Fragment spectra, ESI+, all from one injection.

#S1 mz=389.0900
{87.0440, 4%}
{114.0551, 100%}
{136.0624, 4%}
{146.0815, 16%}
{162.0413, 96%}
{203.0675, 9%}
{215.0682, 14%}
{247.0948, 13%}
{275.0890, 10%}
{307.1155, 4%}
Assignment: Low-mass fragments fit 162.0413 C6H4N5O+, 146.0815 C6H12NO3+, 114.0551 C5H8NO2+. No formula scored well. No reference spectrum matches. RT 3.2 min.

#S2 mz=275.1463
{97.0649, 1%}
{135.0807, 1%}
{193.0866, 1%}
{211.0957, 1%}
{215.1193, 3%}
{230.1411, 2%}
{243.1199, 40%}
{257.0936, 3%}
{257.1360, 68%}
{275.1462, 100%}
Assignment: Ion formula probably C11H24NaO6+. (p = 0.73). RT 3.4 min.
Peak formulas, by exact mass: 275.1462: precursor | 257.1360: C11H22NaO5+ | 243.1199: C10H20NaO5+

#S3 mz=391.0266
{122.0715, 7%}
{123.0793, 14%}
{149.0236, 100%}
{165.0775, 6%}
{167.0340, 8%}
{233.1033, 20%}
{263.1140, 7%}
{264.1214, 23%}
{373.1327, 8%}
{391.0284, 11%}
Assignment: Low-mass fragments fit 122.0715 C6H8N3+. Formula candidates: C9H13N4NaO10P+ 0.31. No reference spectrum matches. RT 3.8 min.

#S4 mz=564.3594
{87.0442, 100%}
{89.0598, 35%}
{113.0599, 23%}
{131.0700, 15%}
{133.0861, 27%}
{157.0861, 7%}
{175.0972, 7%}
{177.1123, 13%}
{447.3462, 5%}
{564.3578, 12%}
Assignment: Likely dodecaethylene glycol, OCCOCCOCCOCCOCCOCCOCCOCCOCCOCCOCCOCCO (C24H50O13, [M+NH4]+). Class: Organooxygen compounds. (p = 0.86). RT 4.0 min.
Possible structures for C24H50O13 [M+NH4]+ (probability): dodecaethylene glycol, OCCOCCOCCOCCOCCOCCOCCOCCOCCOCCOCCOCCO, p=86% | something else, p=14%
Peak formulas, by exact mass: 564.3578: precursor | 177.1123: C8H17O4+ | 175.0972: C8H15O4+ | 157.0861: C8H13O3+ | 133.0861: C6H13O3+ | 131.0700: C6H11O3+ | 113.0599: C6H9O2+ | 89.0598: C4H9O2+ | 87.0442: C4H7O2+

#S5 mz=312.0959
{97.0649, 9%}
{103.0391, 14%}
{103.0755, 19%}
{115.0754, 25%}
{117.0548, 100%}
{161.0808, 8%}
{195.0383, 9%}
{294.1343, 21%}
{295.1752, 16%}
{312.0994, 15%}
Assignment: Low-mass fragments fit 117.0548 C5H9O3+, 115.0754 C6H11O2+, 103.0755 C5H11O2+, 103.0391 C4H7O3+, 97.0649 C6H9O+. No formula scored well. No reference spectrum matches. RT 4.4 min.

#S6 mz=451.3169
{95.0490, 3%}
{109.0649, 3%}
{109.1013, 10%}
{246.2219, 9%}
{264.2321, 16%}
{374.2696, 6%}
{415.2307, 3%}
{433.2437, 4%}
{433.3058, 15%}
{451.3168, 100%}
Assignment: Composition C25H43N2O5+; not identified further. This scan alone may not settle the call. (p = 0.96). RT 5.1 min.
Peak formulas, by exact mass: 451.3168: precursor | 433.3058: C25H41N2O4+ | 374.2696: C23H36NO3+ | 264.2321: C17H30NO+ | 246.2219: C17H28N+ | 109.1013: C8H13+ | 109.0649: C7H9O+ | 95.0490: C6H7O+

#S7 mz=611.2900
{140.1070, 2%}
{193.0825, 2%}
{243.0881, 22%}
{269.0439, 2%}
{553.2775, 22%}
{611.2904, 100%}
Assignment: Composition C25H48NaO15+; not identified further. Another ion of the same compound would help confirm this. RT 5.2 min.

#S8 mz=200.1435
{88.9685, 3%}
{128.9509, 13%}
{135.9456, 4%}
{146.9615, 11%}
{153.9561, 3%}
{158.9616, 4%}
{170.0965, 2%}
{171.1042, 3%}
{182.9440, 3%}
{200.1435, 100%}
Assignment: Reads as inorganic or metal-containing ion. (p = 0.80). RT 5.3 min.

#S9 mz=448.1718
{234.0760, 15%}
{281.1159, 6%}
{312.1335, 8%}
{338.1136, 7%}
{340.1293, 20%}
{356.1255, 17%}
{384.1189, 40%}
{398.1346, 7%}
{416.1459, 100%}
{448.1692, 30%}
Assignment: Neutral losses: CH4O to 416.1459. Formula candidates: C21H26N3O8+ 0.74. The first would be C21H25N3O8 as [M+H]+. Assuming C21H26N3O8+: fragment formulas: 416.1459 C20H22N3O7+, 398.1346 C20H20N3O6+, 384.1189 C19H18N3O6+, 356.1255 C18H18N3O5+, 340.1293 C18H18N3O4+, 338.1136 C18H16N3O4+, 312.1335 C17H18N3O3+, 234.0760 C12H12NO4+. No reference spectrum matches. RT 5.5 min.

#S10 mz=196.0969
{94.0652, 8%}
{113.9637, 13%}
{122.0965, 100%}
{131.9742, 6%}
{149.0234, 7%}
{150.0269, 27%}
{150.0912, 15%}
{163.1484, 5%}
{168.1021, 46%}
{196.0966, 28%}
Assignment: C10H14NO3+; most likely C10H13NO3 as [M+H]+. No structure assigned. (p = 0.85). RT 5.8 min.
Peak formulas, by exact mass: 196.0966: precursor | 168.1021: C9H14NO2+ | 150.0912: C9H12NO+ | 122.0965: C8H12N+ | 94.0652: C6H8N+

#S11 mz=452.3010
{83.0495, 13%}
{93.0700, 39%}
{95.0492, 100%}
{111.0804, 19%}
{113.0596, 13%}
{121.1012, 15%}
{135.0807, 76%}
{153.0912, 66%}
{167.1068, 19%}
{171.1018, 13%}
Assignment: Ion formula probably C25H42NO6+. (p = 0.83). RT 5.8 min.
Peak formulas, by exact mass: 171.1018: C9H15O3+ | 167.1068: C10H15O2+ | 153.0912: C9H13O2+ | 135.0807: C9H11O+ | 121.1012: C9H13+ | 113.0596: C6H9O2+ | 111.0804: C7H11O+ | 95.0492: C6H7O+ | 93.0700: C7H9+ | 83.0495: C5H7O+

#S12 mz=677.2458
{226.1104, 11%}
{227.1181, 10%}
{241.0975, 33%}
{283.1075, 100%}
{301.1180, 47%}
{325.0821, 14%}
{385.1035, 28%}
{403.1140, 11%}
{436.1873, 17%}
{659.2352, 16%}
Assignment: Neutral losses: H2O to 659.2352. Formula candidates: C34H37N4O11+ 0.27; C37H38N2NaO9+ 0.12. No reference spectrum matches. RT 5.9 min.

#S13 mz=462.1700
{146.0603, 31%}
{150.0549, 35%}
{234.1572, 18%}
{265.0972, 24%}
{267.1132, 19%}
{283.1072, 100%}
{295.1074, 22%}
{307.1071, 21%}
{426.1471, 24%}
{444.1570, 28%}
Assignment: Formula candidates: C22H28N3O6S+ 0.86. The first would be C22H27N3O6S as [M+H]+. Assuming C22H28N3O6S+: peaks explained: 426.1471 C22H24N3O4S+, 307.1071 C18H15N2O3+, 295.1074 C17H15N2O3+, 283.1072 C16H15N2O3+, 267.1132 C16H15N2O2+, 265.0972 C16H13N2O2+, 150.0549 C8H8NO2+, 146.0603 C9H8NO+. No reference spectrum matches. RT 5.9 min.

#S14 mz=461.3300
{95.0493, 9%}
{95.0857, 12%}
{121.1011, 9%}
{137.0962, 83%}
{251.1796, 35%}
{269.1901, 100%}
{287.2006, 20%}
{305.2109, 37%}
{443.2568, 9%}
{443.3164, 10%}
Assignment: Low-mass fragments fit 137.0962 C9H13O+, 121.1011 C9H13+, 95.0857 C7H11+, 95.0493 C6H7O+. No formula scored well. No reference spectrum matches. RT 6.0 min.

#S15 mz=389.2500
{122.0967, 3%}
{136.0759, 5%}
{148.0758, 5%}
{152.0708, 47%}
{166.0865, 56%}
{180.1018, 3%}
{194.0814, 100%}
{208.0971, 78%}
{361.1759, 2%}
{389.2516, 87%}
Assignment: Low-mass fragments fit 152.0708 C8H10NO2+. No formula scored well. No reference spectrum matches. RT 6.4 min.

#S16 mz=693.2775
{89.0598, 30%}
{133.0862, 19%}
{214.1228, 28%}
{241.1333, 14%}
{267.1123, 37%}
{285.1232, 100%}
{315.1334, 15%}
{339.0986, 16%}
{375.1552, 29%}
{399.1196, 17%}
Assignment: Low-mass fragments fit 133.0862 C6H13O3+, 89.0598 C4H9O2+. Commonly read as 133.0862 (polyethylene glycol unit), 89.0598 (polyethylene glycol unit), though other structures fit. Formula candidates: C35H41N4O11+ 0.23; C38H42N2NaO9+ 0.19. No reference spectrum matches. RT 6.7 min.

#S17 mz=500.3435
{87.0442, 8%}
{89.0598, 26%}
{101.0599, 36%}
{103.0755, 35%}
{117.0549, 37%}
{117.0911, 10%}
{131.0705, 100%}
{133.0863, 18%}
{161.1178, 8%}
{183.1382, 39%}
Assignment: C23H50NO10+; most likely C23H46O10 as [M+NH4]+. No structure assigned. (p = 0.89). RT 7.2 min.
Peak formulas, by exact mass: 183.1382: C11H19O2+ | 161.1178: C8H17O3+ | 133.0863: C6H13O3+ | 131.0705: C6H11O3+ | 117.0911: C6H13O2+ | 117.0549: C5H9O3+ | 103.0755: C5H11O2+ | 101.0599: C5H9O2+ | 89.0598: C4H9O2+ | 87.0442: C4H7O2+

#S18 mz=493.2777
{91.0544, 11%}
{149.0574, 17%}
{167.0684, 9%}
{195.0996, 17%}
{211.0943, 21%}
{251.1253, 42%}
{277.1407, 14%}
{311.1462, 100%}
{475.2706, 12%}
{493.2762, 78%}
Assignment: Ion formula probably C25H42NaO8+. (p = 0.84). RT 7.2 min.
Peak formulas, by exact mass: 493.2762: precursor | 311.1462: C14H24NaO6+ | 277.1407: C14H22NaO4+ | 251.1253: C12H20NaO4+ | 211.0943: C9H16NaO4+ | 195.0996: C9H16NaO3+ | 167.0684: C7H12NaO3+ | 149.0574: C7H10NaO2+ | 91.0544: C7H7+

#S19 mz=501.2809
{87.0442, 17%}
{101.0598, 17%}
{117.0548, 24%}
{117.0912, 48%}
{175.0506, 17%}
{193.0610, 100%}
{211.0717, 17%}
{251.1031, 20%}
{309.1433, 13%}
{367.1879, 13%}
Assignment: Low-mass fragments fit 117.0912 C6H13O2+, 117.0548 C5H9O3+, 101.0598 C5H9O2+, 87.0442 C4H7O2+. No formula scored well. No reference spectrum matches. RT 7.3 min.

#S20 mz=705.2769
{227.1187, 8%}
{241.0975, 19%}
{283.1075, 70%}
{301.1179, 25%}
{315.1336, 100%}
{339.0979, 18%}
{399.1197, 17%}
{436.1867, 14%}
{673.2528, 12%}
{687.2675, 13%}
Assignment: C36H41N4O11+; most likely C36H40N4O11 as [M+H]+. No structure assigned. (p = 0.85). RT 7.4 min.
Peak formulas, by exact mass: 687.2675: C36H39N4O10+ | 673.2528: C35H37N4O10+ | 436.1867: C24H26N3O5+ | 399.1197: C20H19N2O7+ | 339.0979: C18H15N2O5+ | 315.1336: C17H19N2O4+ | 301.1179: C16H17N2O4+ | 283.1075: C16H15N2O3+ | 241.0975: C14H13N2O2+ | 227.1187: C14H15N2O+

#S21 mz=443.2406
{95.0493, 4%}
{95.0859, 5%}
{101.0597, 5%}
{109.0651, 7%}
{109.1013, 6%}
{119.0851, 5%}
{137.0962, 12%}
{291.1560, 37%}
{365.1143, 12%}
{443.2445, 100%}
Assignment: Low-mass fragments fit 137.0962 C9H13O+, 119.0851 C9H11+, 109.1013 C8H13+, 109.0651 C7H9O+, 101.0597 C5H9O2+, 95.0859 C7H11+, 95.0493 C6H7O+. No formula scored well. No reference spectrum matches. RT 7.6 min.

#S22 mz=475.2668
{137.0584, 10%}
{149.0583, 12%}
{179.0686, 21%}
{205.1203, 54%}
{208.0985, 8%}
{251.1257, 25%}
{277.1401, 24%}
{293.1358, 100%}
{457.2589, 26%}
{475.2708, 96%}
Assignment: No formula scored well. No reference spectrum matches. RT 7.7 min.

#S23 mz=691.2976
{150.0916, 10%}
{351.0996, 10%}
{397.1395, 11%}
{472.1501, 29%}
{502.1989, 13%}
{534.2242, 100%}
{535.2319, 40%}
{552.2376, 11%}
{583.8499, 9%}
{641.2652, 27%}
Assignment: Low-mass fragments fit 150.0916 C9H12NO+. No formula scored well. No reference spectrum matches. RT 7.7 min.

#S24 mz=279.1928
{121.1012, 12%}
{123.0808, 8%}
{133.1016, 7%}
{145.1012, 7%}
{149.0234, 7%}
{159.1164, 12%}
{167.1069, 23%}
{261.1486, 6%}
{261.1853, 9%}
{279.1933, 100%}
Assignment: Formula candidates: C15H28NaO3+ 0.09. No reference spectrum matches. RT 8.1 min.

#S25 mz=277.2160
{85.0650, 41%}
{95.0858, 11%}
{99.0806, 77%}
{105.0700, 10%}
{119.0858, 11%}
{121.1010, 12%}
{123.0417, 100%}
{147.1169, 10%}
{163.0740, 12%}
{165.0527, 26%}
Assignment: Composition C18H29O2+; not identified further. (p = 0.97). RT 8.2 min.
Peak formulas, by exact mass: 147.1169: C11H15+ | 121.1010: C9H13+ | 119.0858: C9H11+ | 105.0700: C8H9+ | 99.0806: C6H11O+ | 95.0858: C7H11+ | 85.0650: C5H9O+

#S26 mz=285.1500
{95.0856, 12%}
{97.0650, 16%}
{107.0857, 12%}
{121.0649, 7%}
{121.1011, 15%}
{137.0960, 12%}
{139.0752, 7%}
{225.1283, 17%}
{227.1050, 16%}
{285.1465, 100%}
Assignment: Neutral losses: C2H4O2 to 225.1283. Low-mass fragments fit 137.0960 C9H13O+, 121.1011 C9H13+, 121.0649 C8H9O+, 107.0857 C8H11+, 97.0650 C6H9O+, 95.0856 C7H11+. No formula scored well. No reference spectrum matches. RT 8.3 min.

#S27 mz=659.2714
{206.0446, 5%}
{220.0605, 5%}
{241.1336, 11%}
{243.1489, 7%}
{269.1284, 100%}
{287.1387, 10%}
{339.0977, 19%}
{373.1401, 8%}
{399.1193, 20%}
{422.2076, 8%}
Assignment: C35H39N4O9+; most likely C35H38N4O9 as [M+H]+. No structure assigned. Class: Tetrapyrroles and derivatives. (p = 0.87). RT 8.4 min.
Peak formulas, by exact mass: 422.2076: C24H28N3O4+ | 399.1193: C20H19N2O7+ | 373.1401: C19H21N2O6+ | 339.0977: C18H15N2O5+ | 287.1387: C16H19N2O3+ | 269.1284: C16H17N2O2+ | 243.1489: C15H19N2O+ | 241.1336: C15H17N2O+ | 220.0605: C11H10NO4+ | 206.0446: C10H8NO4+

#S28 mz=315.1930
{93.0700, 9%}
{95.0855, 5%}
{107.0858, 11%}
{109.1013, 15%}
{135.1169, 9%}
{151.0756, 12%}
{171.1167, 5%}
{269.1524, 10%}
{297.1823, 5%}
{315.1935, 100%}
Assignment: Ion formula probably C18H28NaO3+. (p = 0.60). RT 8.6 min.
Peak formulas, by exact mass: 315.1935: precursor | 297.1823: C18H26NaO2+ | 269.1524: C16H22NaO2+ | 171.1167: C13H15+ | 151.0756: C9H11O2+ | 135.1169: C10H15+ | 109.1013: C8H13+ | 107.0858: C8H11+ | 95.0855: C7H11+ | 93.0700: C7H9+

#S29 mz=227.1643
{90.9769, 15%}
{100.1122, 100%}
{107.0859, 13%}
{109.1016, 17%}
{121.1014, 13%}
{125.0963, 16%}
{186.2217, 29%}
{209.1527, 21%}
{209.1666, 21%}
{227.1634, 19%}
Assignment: C13H23O3+; most likely C13H22O3 as [M+H]+. No structure assigned. RT 8.8 min.

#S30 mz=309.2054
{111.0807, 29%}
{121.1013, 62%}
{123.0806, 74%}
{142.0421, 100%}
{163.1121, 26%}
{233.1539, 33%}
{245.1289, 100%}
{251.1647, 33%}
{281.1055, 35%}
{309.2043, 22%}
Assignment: Ion formula probably C18H29O4+. (p = 0.60). RT 9.1 min.
Peak formulas, by exact mass: 309.2043: precursor | 251.1647: C15H23O3+ | 233.1539: C15H21O2+ | 163.1121: C11H15O+ | 142.0421: C10H6O+• | 123.0806: C8H11O+ | 121.1013: C9H13+ | 111.0807: C7H11O+

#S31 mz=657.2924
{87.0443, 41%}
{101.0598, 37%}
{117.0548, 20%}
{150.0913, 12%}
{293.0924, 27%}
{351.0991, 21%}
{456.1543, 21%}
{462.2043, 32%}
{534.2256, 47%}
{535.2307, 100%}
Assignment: Low-mass fragments fit 150.0913 C9H12NO+, 117.0548 C5H9O3+, 101.0598 C5H9O2+, 87.0443 C4H7O2+. No formula scored well. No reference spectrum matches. RT 9.3 min.

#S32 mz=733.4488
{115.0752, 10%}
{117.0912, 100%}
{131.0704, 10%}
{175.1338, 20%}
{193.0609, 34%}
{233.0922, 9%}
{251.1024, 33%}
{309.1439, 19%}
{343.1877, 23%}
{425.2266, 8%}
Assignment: Low-mass fragments fit 131.0704 C6H11O3+, 117.0912 C6H13O2+, 115.0752 C6H11O2+. No formula scored well. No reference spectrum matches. RT 9.5 min.

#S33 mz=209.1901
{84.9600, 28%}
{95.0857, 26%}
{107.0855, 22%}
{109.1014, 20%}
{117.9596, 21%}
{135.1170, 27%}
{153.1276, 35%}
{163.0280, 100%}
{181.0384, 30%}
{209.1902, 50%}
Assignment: Composition C14H25O+; not identified further. RT 9.5 min.

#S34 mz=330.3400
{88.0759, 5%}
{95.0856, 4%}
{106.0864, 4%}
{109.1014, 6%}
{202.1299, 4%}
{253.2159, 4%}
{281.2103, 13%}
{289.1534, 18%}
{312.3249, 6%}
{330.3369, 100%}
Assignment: Low-mass fragments fit 109.1014 C8H13+, 106.0864 C4H12NO2+, 95.0856 C7H11+, 88.0759 C4H10NO+. No formula scored well. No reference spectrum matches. RT 10.2 min.

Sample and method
Organism: Pseudo-nitzschia delicatissima
Instrument: Q-Exactive
Preparation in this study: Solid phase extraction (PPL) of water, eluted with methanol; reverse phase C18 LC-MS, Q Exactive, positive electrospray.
Study design: Untargeted metabolomics of dissolved organic matter from cultures of five Pseudo-nitzschia species and from coastal seawater samples. Cultures were sampled as filtered (DOM) or unfiltered material, alongside culture medium and procedure blanks.
Extract: filtered (DOM)
Material: culture dissolved organic matter
Study: Pseudonitzschia Metabolomes
